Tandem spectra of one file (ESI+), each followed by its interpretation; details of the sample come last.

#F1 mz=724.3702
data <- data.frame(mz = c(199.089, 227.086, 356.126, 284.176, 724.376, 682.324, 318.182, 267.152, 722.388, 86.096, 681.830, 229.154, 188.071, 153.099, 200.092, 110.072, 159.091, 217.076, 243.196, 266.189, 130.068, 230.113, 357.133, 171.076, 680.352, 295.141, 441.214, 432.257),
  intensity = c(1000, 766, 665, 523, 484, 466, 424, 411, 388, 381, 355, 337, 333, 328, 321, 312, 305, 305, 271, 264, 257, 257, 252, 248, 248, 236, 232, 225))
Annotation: Precursor loses C3H6 to 682.324. Small ions: 86.096 C5H12N+. Eluted at 4.5 min.

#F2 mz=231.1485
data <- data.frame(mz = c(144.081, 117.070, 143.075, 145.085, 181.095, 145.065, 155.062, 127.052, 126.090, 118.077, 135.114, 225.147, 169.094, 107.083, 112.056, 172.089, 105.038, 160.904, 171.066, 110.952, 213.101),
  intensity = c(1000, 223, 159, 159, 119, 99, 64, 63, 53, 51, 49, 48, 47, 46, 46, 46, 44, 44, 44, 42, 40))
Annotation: Tentatively tryptamine-C4:0, CCCC(=O)NCCc1c[nH]c2ccccc12 or a related isomer (C14H18N2O, [M+H]+). Likely class: Indoles and derivatives. Eluted at 4.5 min.
Possible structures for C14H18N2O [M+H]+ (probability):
tryptamine-C4:0, CCCC(=O)NCCc1c[nH]c2ccccc12 0.41
N-[2-(1H-indol-3-yl)ethyl]-2-methylpropanamide, CC(C)C(=O)NCCc1c[nH]c2ccccc12 0.04
other 0.55
Annotated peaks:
145.065: C10H9O+ loss of C4H10N2
144.081: C10H10N+ loss of C4H9NO
126.090: C7H12NO+ loss of C7H7N
117.070: C9H9+ loss of C5H10N2O

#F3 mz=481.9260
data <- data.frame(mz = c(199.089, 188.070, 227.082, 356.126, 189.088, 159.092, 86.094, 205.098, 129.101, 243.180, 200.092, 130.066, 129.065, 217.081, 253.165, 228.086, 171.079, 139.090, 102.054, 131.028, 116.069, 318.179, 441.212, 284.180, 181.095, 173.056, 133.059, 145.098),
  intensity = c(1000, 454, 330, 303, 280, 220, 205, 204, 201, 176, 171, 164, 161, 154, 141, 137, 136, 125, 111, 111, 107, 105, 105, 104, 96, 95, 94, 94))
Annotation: Small ions: 116.069 C5H10NO2+, 102.054 C4H8NO2+. Eluted at 4.5 min.

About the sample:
Source given for the study: environmental samples
Instrument: maXis
Preparation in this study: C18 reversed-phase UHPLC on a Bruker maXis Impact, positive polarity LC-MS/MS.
Sample metadata: setting: cave; material: bacterial isolate
Study: Cave Bacteria Metabolic Profiling
Keywords: Cave Bacteria
